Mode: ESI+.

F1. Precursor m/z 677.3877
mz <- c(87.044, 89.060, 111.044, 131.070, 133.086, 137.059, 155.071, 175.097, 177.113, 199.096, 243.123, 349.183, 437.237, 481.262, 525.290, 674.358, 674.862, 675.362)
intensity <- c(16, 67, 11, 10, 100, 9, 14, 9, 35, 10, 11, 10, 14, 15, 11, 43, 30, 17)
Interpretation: Low-mass fragments fit 89.060 C4H9O2+, 87.044 C4H7O2+. RT = 4.2 min

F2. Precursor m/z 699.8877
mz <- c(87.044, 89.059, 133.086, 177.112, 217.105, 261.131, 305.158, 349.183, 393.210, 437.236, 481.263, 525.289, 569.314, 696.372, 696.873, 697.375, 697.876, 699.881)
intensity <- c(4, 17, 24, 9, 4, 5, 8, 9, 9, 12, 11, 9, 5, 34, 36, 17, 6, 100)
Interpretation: Low-mass fragments fit 89.059 C4H9O2+, 87.044 C4H7O2+. RT = 4.2 min

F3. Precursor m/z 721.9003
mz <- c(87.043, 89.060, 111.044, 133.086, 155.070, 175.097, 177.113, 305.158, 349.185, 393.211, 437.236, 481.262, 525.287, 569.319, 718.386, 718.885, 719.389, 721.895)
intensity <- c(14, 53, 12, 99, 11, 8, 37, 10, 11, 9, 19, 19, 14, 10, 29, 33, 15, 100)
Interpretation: Low-mass fragments fit 89.060 C4H9O2+, 87.043 C4H7O2+. RT = 4.2 min

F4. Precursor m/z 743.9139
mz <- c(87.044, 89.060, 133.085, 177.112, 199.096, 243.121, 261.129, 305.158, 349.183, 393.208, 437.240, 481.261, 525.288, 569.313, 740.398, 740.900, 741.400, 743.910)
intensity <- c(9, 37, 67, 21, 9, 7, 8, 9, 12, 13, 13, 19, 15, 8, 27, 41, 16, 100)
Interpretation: Low-mass fragments fit 89.060 C4H9O2+, 87.044 C4H7O2+. RT = 4.2 min

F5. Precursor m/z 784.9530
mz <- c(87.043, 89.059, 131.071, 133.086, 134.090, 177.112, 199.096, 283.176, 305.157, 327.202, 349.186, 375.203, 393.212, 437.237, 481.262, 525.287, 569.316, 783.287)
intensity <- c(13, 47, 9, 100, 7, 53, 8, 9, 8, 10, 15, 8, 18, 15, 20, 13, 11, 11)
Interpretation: Low-mass fragments fit 89.059 C4H9O2+, 87.043 C4H7O2+. RT = 4.3 min

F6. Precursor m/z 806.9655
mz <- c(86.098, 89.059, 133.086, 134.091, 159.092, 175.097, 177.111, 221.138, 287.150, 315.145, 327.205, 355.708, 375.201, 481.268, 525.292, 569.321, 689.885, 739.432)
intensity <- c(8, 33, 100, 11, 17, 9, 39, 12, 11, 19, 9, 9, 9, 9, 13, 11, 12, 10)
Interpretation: Low-mass fragments fit 89.059 C4H9O2+, 86.098 C5H12N+. RT = 4.3 min

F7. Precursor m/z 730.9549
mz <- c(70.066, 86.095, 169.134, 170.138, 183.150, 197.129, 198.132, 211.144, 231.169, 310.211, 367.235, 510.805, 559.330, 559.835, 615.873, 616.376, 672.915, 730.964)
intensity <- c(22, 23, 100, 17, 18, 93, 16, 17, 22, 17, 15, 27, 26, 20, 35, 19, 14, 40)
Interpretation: Low-mass fragments fit 86.095 C5H12N+, 70.066 C4H8N+. RT = 4.6 min

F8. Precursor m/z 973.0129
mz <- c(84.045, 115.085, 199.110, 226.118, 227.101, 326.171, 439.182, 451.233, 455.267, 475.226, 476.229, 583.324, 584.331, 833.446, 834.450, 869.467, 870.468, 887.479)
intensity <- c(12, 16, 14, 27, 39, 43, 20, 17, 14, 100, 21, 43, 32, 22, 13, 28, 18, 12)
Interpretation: Low-mass fragments fit 115.085 C5H11N2O+. RT = 4.6 min

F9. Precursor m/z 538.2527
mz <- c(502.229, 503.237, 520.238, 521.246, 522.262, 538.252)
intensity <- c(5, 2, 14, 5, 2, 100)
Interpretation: Neutral losses: H2O to 520.238, 2 H2O to 502.229. RT = 5.1 min

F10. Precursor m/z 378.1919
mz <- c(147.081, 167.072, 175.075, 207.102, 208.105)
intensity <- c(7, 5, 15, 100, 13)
label <- c("C10H11O+", "C9H11O3+", "C11H11O2+", "C12H15O3+", NA)
Interpretation: C20H28NO6+; most likely C20H24O6 as [M+NH4]+. No structure assigned. RT = 5.4 min.
Chance of each structure for C20H24O6 [M+NH4]+: COc1cc(C2CC(C)c3cc(OC)c(O)c(OC)c32)cc(OC)c1O (18%) | COc1cc(C=CC(C)c2cc(OC)c(O)c(OC)c2)cc(OC)c1O (9%) | COc1cc(C2CCCc3cc(OC)c(O)c(OC)c32)cc(OC)c1O (in silico) (3%) | something else (70%)

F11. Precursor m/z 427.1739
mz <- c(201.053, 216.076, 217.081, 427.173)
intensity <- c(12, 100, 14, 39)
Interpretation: C22H28NaO7+; most likely C22H28O7 as [M+Na]+. No structure assigned. RT = 5.8 min.
Chance of each structure for C22H28O7 [M+Na]+: C=CCc1cc(OC)c(OC(C)C(O)c2cc(OC)c(O)c(OC)c2)c(OC)c1 (17%) | C=CCc1cc(OC)c(OC(C)C(O)c2cc(O)c(OC)c(OC)c2)c(OC)c1 (12%) | something else (71%)

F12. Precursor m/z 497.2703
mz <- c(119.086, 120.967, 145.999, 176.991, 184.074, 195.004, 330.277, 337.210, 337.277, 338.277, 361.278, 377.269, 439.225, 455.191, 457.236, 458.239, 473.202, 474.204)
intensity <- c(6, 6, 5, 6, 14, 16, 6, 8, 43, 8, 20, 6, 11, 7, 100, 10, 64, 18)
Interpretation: Ion formula probably C24H43NaO7P+. This ion alone may not settle the call. RT = 6.5 min

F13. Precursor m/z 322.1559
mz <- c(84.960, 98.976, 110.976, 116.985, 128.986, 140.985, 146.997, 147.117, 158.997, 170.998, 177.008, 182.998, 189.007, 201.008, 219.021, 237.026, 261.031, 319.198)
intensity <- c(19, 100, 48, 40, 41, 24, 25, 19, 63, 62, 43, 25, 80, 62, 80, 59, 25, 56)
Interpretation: Low-mass fragments fit 147.117 C11H15+. RT = 6.6 min

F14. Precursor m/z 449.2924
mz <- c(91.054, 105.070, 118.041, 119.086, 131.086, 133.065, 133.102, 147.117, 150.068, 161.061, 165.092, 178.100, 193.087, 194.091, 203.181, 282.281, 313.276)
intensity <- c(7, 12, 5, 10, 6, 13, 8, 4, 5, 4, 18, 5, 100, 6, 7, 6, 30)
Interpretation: Low-mass fragments fit 119.086 C9H11+. Ranked ion formulas (unconfirmed): C26H41O6+ (score 0.47, explains 92%); C27H37N4O2+ (score 0.17, explains 100%). RT = 6.7 min

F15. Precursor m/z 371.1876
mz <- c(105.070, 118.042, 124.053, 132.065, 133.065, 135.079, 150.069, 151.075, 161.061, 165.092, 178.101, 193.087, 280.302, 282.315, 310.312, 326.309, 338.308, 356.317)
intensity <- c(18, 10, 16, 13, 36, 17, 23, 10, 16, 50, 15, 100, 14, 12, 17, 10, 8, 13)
label <- c("C8H9+", NA, NA, NA, "C9H9O+", "C9H11O+", NA, "C9H11O2+", "C10H9O2+", "C10H13O2+", NA, "C11H13O3+", NA, NA, NA, NA, NA, NA)
Interpretation: Tentatively C=CCc1cc(OC)c(OC(C)C(O)c2ccc(OC)c(OC)c2)c(OC)c1 (C22H28O6, [M+H-H2O]+). RT = 6.7 min.
Chance of each structure for C22H28O6 [M+H-H2O]+: C=CCc1cc(OC)c(OC(C)C(O)c2ccc(OC)c(OC)c2)c(OC)c1 (53%) | C=CCc1cc(OC)c(OC(C)C(OC)c2ccc(O)c(OC)c2)c(OC)c1 (11%) | something else (36%)

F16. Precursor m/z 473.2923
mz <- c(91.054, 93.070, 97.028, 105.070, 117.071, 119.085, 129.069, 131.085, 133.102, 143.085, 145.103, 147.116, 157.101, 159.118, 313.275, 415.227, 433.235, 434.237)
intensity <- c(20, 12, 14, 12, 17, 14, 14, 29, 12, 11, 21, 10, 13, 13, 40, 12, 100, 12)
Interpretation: Not annotated. RT = 6.7 min

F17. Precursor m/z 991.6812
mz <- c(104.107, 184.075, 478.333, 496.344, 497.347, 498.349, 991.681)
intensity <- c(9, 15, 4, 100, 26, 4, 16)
label <- c("C5H14NO+", NA, NA, NA, NA, NA, "C48H101N2O14P2+ precursor")
Interpretation: Tentatively the lipid LPC 16:0 (C24H50NO7P, [2M+H]+). This ion alone may not settle the call. RT = 6.7 min

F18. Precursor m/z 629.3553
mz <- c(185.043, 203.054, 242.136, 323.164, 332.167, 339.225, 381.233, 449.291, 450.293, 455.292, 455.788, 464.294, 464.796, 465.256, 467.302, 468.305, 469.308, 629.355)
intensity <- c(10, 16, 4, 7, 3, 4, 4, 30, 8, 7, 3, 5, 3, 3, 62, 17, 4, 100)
label <- c(NA, NA, NA, NA, NA, NA, NA, "C24H42NaO6+", NA, NA, NA, NA, NA, NA, NA, NA, NA, "C30H54NaO12+ precursor")
Interpretation: C30H54NaO12+; most likely C30H54O12 as [M+Na]+. No structure assigned. RT = 7.0 min.
Chance of each structure for C30H54O12 [M+Na]+: CCCCCCCCC=CCCCCCCCC(=O)OCC1OC(CO)(OC2OC(CO)C(O)C(O)C2O)C(O)C1O (8%) | CCCCCCCCC=CCCCCCCCC(=O)OC1C(O)C(CO)OC1(CO)OC1OC(CO)C(O)C(O)C1O (7%) | CCCCCCCCC=CCCCCCCCC(=O)OCC1OC(OC2OC(CO)C(O)C(O)C2O)C(O)C(O)C1O (6%) | CCCCCCCCC=CCCCCCCCC(=O)OCC1(OC2OC(CO)C(O)C(O)C2O)OC(CO)C(O)C1O (3%) | something else (76%)

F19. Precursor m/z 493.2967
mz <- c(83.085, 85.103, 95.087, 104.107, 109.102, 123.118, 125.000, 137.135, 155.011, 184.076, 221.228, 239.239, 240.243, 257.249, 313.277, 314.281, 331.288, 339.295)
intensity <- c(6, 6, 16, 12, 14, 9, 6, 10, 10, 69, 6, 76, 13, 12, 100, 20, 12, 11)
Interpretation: Low-mass fragments fit 123.118 C9H15+, 104.107 C5H14NO+, 95.087 C7H11+, 85.103 C6H13+, 83.085 C6H11+. RT = 7.2 min

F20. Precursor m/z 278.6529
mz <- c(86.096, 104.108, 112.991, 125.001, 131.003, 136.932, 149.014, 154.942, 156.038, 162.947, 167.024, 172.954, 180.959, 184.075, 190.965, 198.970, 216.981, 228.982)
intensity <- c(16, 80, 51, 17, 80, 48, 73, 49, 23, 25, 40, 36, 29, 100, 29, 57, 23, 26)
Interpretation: Not annotated. RT = 7.3 min

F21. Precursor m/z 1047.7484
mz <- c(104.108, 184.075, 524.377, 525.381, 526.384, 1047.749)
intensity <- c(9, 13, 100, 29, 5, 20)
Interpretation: The ion is C52H109N2O14P2+. Some main peaks are unassigned, so the spectrum may be mixed. RT = 7.3 min

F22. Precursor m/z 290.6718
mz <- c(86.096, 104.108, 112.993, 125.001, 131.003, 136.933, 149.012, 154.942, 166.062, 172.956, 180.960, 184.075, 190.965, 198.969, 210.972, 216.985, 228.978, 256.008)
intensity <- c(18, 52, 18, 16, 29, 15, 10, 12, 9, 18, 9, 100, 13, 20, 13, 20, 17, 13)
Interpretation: Low-mass fragments fit 86.096 C5H12N+. RT = 7.3 min

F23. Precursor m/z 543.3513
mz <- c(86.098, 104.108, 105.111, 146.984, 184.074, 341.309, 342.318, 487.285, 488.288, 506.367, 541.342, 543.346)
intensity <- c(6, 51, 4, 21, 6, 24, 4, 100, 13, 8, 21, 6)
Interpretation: Neutral losses: C4H8 to 487.285. Low-mass fragments fit 104.108 C5H14NO+, 86.098 C5H12N+. RT = 7.4 min

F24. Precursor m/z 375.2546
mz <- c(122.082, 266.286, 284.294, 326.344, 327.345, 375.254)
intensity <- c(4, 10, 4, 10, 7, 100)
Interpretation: Ion formula probably C21H36NaO4+. This ion alone may not settle the call. RT = 7.4 min

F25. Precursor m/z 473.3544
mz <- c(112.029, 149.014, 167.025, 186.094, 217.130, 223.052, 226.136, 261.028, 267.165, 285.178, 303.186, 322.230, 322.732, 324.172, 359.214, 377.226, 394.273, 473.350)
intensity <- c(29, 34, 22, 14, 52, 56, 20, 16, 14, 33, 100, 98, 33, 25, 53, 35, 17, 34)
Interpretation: Unknown. RT = 7.4 min

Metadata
Source given for the study: food metagenome
Instrument: maXis
Preparation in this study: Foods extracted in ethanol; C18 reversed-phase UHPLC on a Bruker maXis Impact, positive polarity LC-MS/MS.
Study design: Untargeted LC-MS/MS metabolomics of simple and complex foods extracted in ethanol, part of a global food survey (plate 1). Samples were run at different dilutions alongside solvent blanks and standard mixes.
Extract: ethanol
Method: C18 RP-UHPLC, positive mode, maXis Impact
Dose: 10x dilution
Material: food
Data set: FOOD Project - Plate 1
